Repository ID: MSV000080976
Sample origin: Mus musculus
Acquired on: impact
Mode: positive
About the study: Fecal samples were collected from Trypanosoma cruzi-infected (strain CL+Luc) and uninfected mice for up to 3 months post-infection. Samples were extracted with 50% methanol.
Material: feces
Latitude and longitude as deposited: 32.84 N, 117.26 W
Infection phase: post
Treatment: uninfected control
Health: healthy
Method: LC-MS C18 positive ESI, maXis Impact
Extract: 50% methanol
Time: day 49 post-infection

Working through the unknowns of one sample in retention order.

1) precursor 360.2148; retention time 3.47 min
201.1259 100 C9H17N2O3+
86.1005 44
120.0848 36
141.1053 34
156.1039 30 C8H14NO2+
170.0625 27 C11H8NO+
287.0444 25
273.1259 22
200.1408 18 C9H18N3O2+
202.1283 17
-> Ion C16H30N3O6+, likely [M+H]+ of C16H29N3O6; structure open. A better scan would help confirm this.

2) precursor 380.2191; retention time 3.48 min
187.1464 100 C9H19N2O2+
86.1012 32
142.1261 20
120.0843 19
188.1492 12
166.0892 11 C9H12NO2+
101.0752 9
267.1349 7 C13H19N2O4+
136.0795 7
110.0751 7
-> Ion C19H30N3O5+, likely [M+H]+ of C19H29N3O5; structure open. Class: Polypeptides.
Ranked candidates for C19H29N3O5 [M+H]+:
  Thr-Leu-Phe, CC(C)CC(NC(=O)C(N)C(C)O)C(=O)NC(Cc1ccccc1)C(=O)O (0.12)
  Thr-Ile-Phe, CCC(C)C(NC(=O)C(N)C(C)O)C(=O)NC(Cc1ccccc1)C(=O)O (0.11)
  something else (0.77)

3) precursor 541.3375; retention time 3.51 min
541.3385 100 C30H45N4O5+ (precursor)
206.1205 32 C12H16NO2+
171.1518 29 C9H19N2O+
100.0797 27
277.1936 17 C16H25N2O2+
393.2881 8 C21H37N4O3+
425.2445 7 C25H33N2O4+
207.1235 7
375.2772 5 C21H35N4O2+
539.2687 5
-> Best ion formula, uncertain: C30H45N4O5+. A better scan would help confirm this.

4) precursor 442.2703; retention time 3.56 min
206.1197 100 C12H16NO2+
147.0470 46
442.2705 24 C25H36N3O4+ (precursor)
277.1935 23 C16H25N2O2+
294.2188 21 C16H28N3O2+
204.1048 18 C12H14NO2+
207.1233 14
205.1359 14 C12H17N2O+
107.0526 10
276.2075 9
-> Ion C25H36N3O4+, likely [M+H]+ of C25H35N3O4; structure open. A better scan would help confirm this.
Ranked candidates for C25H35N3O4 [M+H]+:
  NCCCCN(CCCNC(=O)CCc1ccc(O)cc1)C(=O)CCc1ccc(O)cc1 (in silico) (0.10)
  O=C(CCc1ccc(O)cc1)NCCCCNCCCNC(=O)CCc1ccc(O)cc1 (in silico) (0.04)
  something else (0.86)

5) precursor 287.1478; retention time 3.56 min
287.1479 100 C12H24NaO6+ (precursor)
215.1275 69 C9H20NaO4+
156.0147 19
108.0490 17
92.0535 10
110.0754 8
216.1314 8
137.0626 6
130.0685 5
136.0796 5
-> Ion C12H24NaO6+, likely [M+Na]+ of C12H24O6; structure open. Class: Carboxylic acids and derivatives. A better scan would help confirm this.
Ranked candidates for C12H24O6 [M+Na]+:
  3-[2-[2-(2-propoxyethoxy)ethoxy]ethoxy]propanoic acid, CCCOCCOCCOCCOCCC(=O)O (0.39)
  something else (0.61)

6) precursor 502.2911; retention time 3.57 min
236.1302 100 C13H18NO3+
502.2909 54 C27H40N3O6+ (precursor)
485.2648 18 C27H37N2O6+
237.1330 18
137.0628 17
86.1013 13
307.2031 13 C17H27N2O3+
306.2173 12
235.1452 12 C13H19N2O2+
324.2304 12 C17H30N3O3+
-> Best ion formula, uncertain: C27H40N3O6+.
Ranked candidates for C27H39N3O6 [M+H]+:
  COc1cc(CCC(=O)NCCCN(CCCCN)C(=O)CCc2ccc(O)c(OC)c2)ccc1O (in silico) (0.09)
  COc1cc(CCC(=O)NCCCCNCCCNC(=O)CCc2ccc(O)c(OC)c2)ccc1O (in silico) (0.04)
  something else (0.87)

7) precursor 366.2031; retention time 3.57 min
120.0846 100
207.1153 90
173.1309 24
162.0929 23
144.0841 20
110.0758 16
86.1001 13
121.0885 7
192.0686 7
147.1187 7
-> Composition C18H28N3O5+; not identified further. Some main peaks are unassigned, so the spectrum may be mixed.

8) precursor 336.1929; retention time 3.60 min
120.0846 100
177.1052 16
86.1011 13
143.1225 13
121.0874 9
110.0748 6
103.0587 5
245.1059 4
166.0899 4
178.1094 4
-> Composition C17H26N3O4+; not identified further. Some main peaks are unassigned, so the spectrum may be mixed.

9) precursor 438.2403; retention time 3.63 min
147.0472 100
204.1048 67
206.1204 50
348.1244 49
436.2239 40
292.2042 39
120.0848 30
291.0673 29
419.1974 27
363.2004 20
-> Best ion formula, uncertain: C25H32N3O4+.

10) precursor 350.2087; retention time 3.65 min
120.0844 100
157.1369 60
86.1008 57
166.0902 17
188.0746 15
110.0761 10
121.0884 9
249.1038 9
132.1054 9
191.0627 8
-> Composition C18H28N3O4+; not identified further. Some main peaks are unassigned, so the spectrum may be mixed.

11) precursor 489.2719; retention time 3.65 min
199.1472 100 C10H19N2O2+
145.0642 96
120.0845 47
227.1416 35 C11H19N2O3+
171.1527 28
116.0747 26
263.1406 24 C14H19N2O3+
86.1008 20
98.1007 17
200.1491 16
-> Best ion formula, uncertain: C25H37N4O6+.

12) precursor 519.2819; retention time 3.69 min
118.0900 100
231.1723 99 C11H23N2O3+
263.1409 73 C14H19N2O3+
211.1459 64 C11H19N2O2+
116.0742 63
120.0845 56
259.1677 40 C12H23N2O4+
239.1417 32 C12H19N2O3+
229.1563 23 C11H21N2O3+
86.1011 21
-> Ion C26H39N4O7+, likely [M+H]+ of C26H38N4O7; structure open. Class: Carboxylic acids and derivatives. A better scan would help confirm this.

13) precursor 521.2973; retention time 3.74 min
231.1723 100 C11H23N2O3+
118.0901 89
120.0842 76
263.1413 69 C14H19N2O3+
116.0744 66
211.1459 64 C11H19N2O2+
259.1673 44 C12H23N2O4+
239.1420 30 C12H19N2O3+
229.1574 26 C11H21N2O3+
86.1010 25
-> Best ion formula, uncertain: C26H41N4O7+.

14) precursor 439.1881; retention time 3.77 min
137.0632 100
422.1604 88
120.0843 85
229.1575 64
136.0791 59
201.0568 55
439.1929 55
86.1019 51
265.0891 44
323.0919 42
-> Best ion formula, uncertain: C24H27N2O6+. A better scan would help confirm this.

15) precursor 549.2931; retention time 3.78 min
146.0847 100
259.1676 68 C12H23N2O4+
263.1416 44 C14H19N2O3+
287.1622 33 C13H23N2O5+
116.0744 32
239.1777 26 C13H23N2O2+
120.0846 23
100.0800 14
260.1700 11
267.1729 10 C14H23N2O3+
-> Best ion formula, uncertain: C27H41N4O8+.

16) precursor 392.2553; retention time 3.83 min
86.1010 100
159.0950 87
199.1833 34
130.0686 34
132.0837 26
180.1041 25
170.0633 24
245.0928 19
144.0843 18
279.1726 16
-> Ion C21H34N3O4+, likely [M+H]+ of C21H33N3O4; structure open. Some main peaks are unassigned, so the spectrum may be mixed.

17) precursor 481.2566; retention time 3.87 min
356.2431 100 C19H34NO5+
481.2589 97 C21H41N2O8S+ (precursor)
120.0842 44 C5H14NS+
126.0251 43
187.1462 41 C9H19N2O2+
85.0326 40
231.1631 27 C12H23O4+
173.1317 24 C8H17N2O2+
357.2471 24
110.0748 24
-> Ion C21H41N2O8S+, likely [M+H]+ of C21H40N2O8S; structure open. Class: Fatty Acyls. A better scan would help confirm this.
Ranked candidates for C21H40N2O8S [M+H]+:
  C[N+](C)(C)CC(CC(=O)[O-])OC(=O)CCCCCCCCCCC(=O)NCCS(=O)(=O)O (in silico) (0.18)
  something else (0.82)

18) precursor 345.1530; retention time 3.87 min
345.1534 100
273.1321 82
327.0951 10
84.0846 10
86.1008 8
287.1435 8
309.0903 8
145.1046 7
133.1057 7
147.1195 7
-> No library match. No confident formula.

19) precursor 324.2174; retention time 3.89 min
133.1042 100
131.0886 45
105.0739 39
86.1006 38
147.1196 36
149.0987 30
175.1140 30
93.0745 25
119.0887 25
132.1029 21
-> Best ion formula, uncertain: C18H30NO4+. Some main peaks are unassigned, so the spectrum may be mixed.

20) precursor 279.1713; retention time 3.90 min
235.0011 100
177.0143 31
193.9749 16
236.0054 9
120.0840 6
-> Composition C15H23N2O3+; not identified further. A better scan would help confirm this. Some main peaks are unassigned, so the spectrum may be mixed.

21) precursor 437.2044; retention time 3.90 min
437.2043 100 C23H30N2NaO5+ (precursor)
120.0834 14 C8H10N+
281.0071 11
435.2500 8
86.1000 7
156.0802 6 C9H11NNa+
180.1055 6
110.0743 5
206.1204 5 C12H16NO2+
129.1067 5
-> Ion C23H30N2NaO5+, likely [M+Na]+ of C23H30N2O5; structure open. Another ion of the same compound would help confirm this.

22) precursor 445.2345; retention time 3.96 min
250.1461 100 C14H20NO3+
267.1725 72 C14H23N2O3+
137.0632 70
251.1497 19
268.1758 14
179.0733 12 C10H11O3+
445.2346 8 C24H33N2O6+ (precursor)
138.0667 6
72.0862 6
-> Tentatively JBIR-94, COc1cc(CCC(=O)NCCCCNC(=O)CCc2ccc(O)c(OC)c2)ccc1O (C24H32N2O6, [M+H]+).
Ranked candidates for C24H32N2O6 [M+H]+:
  JBIR-94, COc1cc(CCC(=O)NCCCCNC(=O)CCc2ccc(O)c(OC)c2)ccc1O (0.69)
  something else (0.31)

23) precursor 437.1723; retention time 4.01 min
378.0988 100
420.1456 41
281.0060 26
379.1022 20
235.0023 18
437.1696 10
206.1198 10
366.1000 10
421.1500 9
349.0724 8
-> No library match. Formula candidates: C22H26N2NaO6+, score 0.16.

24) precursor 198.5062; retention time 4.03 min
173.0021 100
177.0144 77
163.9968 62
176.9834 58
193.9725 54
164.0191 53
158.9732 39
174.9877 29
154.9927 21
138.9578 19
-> Reads as inorganic or metal-containing ion. A better scan would help confirm this.

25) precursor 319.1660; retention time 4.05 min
148.0787 100
194.0835 70 C10H12NO3+
166.0889 63 C9H12NO2+
134.0630 21
176.0729 18 C10H10NO2+
149.0838 11
135.0707 8
259.1462 6 C15H19N2O2+
106.0686 6
167.0911 6
-> Ion C17H23N2O4+, likely [M+H]+ of C17H22N2O4; structure open.

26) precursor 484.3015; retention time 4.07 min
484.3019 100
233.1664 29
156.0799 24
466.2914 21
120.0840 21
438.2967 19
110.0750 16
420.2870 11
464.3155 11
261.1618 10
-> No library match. No confident formula. Mass differences fit CH2O2 to 438.2967, CH2O2 + H2O to 420.2870.

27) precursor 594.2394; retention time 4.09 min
478.2618 100
335.2383 81 C24H31O+
460.2525 62
479.2659 35
208.0653 23 C7H14NO4S+
353.2479 22 C24H33O2+
336.2430 22
461.2566 19
126.0255 19
227.1455 16 C16H19O+
-> Ion C26H44NO10S2+, likely [M+H]+ of C26H43NO10S2; structure open. Class: Steroids and steroid derivatives.
Ranked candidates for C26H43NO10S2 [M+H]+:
  CC(CCC(=O)NCCS(=O)(=O)O)C1CCC2C3C(=O)CC4CC(OS(=O)(=O)O)CCC4(C)C3CC(O)C12C (in silico) (0.04)
  CC(CCC(=O)NCCS(=O)(=O)O)C1CCC2C3C(OS(=O)(=O)O)CC4CC(=O)CCC4(C)C3CC(O)C12C (in silico) (0.03)
  CC(CCC(=O)NCCS(=O)(=O)O)C1CCC2C3C(O)CC4CC(=O)CCC4(C)C3CC(OS(=O)(=O)O)C12C (in silico) (0.03)
  something else (0.90)

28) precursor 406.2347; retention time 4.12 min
213.1620 100 C11H21N2O2+
169.1360 66 C9H17N2O+
112.1145 45 C7H14N+
361.1548 35
313.1062 27
86.1014 25
249.1009 22
307.1408 21
100.0795 20
355.1195 18
-> Ion C21H32N3O5+, likely [M+H]+ of C21H31N3O5; structure open. A better scan would help confirm this.

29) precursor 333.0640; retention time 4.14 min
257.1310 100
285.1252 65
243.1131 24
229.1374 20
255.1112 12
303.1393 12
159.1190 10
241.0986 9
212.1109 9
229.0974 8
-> Best ion formula, uncertain: C12H14N4NaO4S+. A better scan would help confirm this. Some main peaks are unassigned, so the spectrum may be mixed.

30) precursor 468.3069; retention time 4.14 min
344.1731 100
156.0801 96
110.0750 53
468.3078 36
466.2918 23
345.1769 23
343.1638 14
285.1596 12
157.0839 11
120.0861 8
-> Best ion formula, uncertain: C24H42N3O6+. A better scan would help confirm this.

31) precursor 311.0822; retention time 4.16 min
156.0799 100
108.0481 41 C3H10NOS+
156.0144 39 C6H6NO2S+ from *S(=O)(=O)c1ccc(N)cc1
92.0538 26 C3H10NS+
311.0828 15 C12H15N4O4S+ (precursor)
154.0642 12
245.1056 11 C12H13N4O2+
173.0611 9
218.0257 8 C6H8N3O4S+ from *S(=O)(=O)Nc1cc(OC)nc(OC)n1
155.0722 7 C8H11O3+
-> Likely Sulfadimethoxine, COc1cc(NS(=O)(=O)c2ccc(N)cc2)nc(OC)n1 (C12H14N4O4S, [M+H]+). Class: Benzene and substituted derivatives.
Ranked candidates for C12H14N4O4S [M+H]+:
  Sulfadimethoxine, COc1cc(NS(=O)(=O)c2ccc(N)cc2)nc(OC)n1 (0.79)
  sulphamoprine, COc1cc(OC)nc(NS(=O)(=O)c2ccc(N)cc2)n1 (0.09)
  Sulfadoxine, COc1ncnc(NS(=O)(=O)c2ccc(N)cc2)c1OC (0.05)
  something else (0.07)

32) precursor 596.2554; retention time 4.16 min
462.2675 100
337.2535 47 C24H33O+
463.2703 36
126.0254 17
319.2438 15 C24H31+
227.1451 14 C16H19O+
208.0663 14 C7H14NO4S+
338.2569 14
478.2621 9
464.2676 8
-> Tentatively 3-Sulfocholyltaurine, CC(CCC(=O)NCCS(=O)(=O)O)C1CCC2C3C(O)CC4CC(OS(=O)(=O)O)CCC4(C)C3CC(O)C12C or a related isomer (C26H45NO10S2, [M+H]+). Class: Steroids and steroid derivatives.
Ranked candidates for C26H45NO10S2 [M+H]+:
  3-Sulfocholyltaurine, CC(CCC(=O)NCCS(=O)(=O)O)C1CCC2C3C(O)CC4CC(OS(=O)(=O)O)CCC4(C)C3CC(O)C12C (0.40)
  CC(CCC(=O)NCCS(=O)(=O)O)C1CCC2C3C(OS(=O)(=O)O)CC4CC(O)CCC4(C)C3CC(O)C12C (0.13)
  CC(CCC(=O)NCCS(=O)(=O)O)C1CCC2C3C(OS(=O)(=O)O)C(O)C4CC(O)CCC4(C)C3CCC12C (0.06)
  something else (0.41)

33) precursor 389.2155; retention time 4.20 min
317.1949 100 C14H30NaO6+
389.2164 74 C17H34NaO8+ (precursor)
318.1984 15
-> Tentatively CCCCOCCOCCOCCOCCOCCOCCC(=O)O (C17H34O8, [M+Na]+). A better scan would help confirm this.
Ranked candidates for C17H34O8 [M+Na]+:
  CCCCOCCOCCOCCOCCOCCOCCC(=O)O (0.64)
  something else (0.36)

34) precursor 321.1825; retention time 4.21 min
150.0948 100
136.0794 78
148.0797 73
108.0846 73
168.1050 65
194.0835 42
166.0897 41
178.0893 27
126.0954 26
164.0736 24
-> Best ion formula, uncertain: C17H25N2O4+. The call may need more than this one scan. Some main peaks are unassigned, so the spectrum may be mixed.
